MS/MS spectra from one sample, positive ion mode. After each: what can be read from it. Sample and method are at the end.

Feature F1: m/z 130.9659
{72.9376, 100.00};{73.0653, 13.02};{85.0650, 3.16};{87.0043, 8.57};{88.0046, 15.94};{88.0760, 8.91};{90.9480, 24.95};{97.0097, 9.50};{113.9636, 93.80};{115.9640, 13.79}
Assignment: Likely iron adduct ion: FeC2H5NO2+. (p = 0.97). Eluted at 15.0 min.

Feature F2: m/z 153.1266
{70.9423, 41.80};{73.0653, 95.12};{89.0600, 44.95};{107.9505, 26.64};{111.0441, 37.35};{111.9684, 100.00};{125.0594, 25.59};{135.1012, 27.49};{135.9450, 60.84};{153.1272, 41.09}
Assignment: Likely formula C10H16O ([M+H]+, ion C10H17O+). Some main peaks are unassigned, so the spectrum may be mixed. Eluted at 15.0 min.

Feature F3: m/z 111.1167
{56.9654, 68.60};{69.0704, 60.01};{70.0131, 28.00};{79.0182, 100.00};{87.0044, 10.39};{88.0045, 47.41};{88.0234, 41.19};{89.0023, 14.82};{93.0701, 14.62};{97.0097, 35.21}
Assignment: Composition C8H15+; not identified further. A better scan would help confirm this. Some main peaks are unassigned, so the spectrum may be mixed. Eluted at 15.0 min.

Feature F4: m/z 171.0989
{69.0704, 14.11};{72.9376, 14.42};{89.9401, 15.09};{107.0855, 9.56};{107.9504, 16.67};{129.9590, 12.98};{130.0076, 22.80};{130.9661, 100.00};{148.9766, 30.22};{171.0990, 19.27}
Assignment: Composition C7H16NaO3+; not identified further. Another ion of the same compound would help confirm this. Some main peaks are unassigned, so the spectrum may be mixed. Eluted at 14.9 min.

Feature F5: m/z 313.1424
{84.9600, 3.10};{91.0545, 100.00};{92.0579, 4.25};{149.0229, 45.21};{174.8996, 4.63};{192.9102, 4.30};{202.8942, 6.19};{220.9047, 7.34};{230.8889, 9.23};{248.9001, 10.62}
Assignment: [M+H]+ of C19H20O4; a weak lead is Benzyl butyl phthalate, CCCCOC(=O)c1ccccc1C(=O)OCc1ccccc1 or something close to it. Likely class: Benzene and substituted derivatives. (p = 0.67). Eluted at 15.0 min.
Peaks: m/z 91.0545 C7H7+; m/z 149.0229 C8H5O3+
Chance of each structure for C19H20O4 [M+H]+: Benzyl butyl phthalate, CCCCOC(=O)c1ccccc1C(=O)OCc1ccccc1 67%; something else 33%

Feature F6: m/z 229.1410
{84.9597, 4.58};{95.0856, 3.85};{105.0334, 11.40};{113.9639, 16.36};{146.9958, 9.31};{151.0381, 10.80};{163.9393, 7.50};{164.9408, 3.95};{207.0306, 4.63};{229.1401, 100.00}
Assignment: Composition C10H22NaO4+; not identified further. Another ion of the same compound would help confirm this. Eluted at 15.0 min.

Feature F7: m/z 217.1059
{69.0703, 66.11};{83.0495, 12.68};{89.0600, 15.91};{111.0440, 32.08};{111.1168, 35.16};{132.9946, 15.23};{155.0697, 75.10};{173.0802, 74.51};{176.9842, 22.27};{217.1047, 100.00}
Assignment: Formula candidates: C10H17O5+ 0.89. If right, neutral C10H16O5, [M+H]+. Assuming C10H17O5+: main product ions: 173.0802 C8H13O4+, 155.0697 C8H11O3+, 111.1168 C8H15+, 111.0440 C6H7O2+, 89.0600 C4H9O2+, 83.0495 C5H7O+, 69.0703 C5H9+. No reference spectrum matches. Eluted at 15.0 min.

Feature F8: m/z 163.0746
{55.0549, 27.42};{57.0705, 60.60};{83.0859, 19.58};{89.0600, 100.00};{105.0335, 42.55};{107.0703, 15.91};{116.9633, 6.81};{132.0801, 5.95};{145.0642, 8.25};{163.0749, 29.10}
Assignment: Composition C10H11O2+; not identified further. Eluted at 15.0 min.

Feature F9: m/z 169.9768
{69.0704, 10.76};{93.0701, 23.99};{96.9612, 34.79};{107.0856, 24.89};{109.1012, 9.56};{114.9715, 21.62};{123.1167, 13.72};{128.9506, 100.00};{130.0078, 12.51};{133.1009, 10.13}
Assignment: Likely iron adduct ion: FeC4H6N2O2+. (p = 0.97). Eluted at 15.0 min.

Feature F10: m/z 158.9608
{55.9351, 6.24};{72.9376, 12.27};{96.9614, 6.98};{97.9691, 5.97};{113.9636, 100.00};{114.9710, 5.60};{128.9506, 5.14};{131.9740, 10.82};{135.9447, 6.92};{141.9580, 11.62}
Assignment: Likely inorganic or metal-containing ion. (p = 0.80). Eluted at 15.0 min.

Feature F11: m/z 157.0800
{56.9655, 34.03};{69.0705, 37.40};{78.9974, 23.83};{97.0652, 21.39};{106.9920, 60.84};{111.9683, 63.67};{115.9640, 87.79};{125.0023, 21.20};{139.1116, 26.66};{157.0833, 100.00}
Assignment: Fragments with one fitting formula: 69.0705 C5H9+. No formula scored well. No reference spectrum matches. Eluted at 14.9 min.

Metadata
Organisms in the study include: Bacteria, Fungi
MS platform: Q Exactive Plus
Run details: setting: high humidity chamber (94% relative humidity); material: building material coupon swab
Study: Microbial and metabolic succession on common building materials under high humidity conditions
Keywords: metabolomics, built environment
Repository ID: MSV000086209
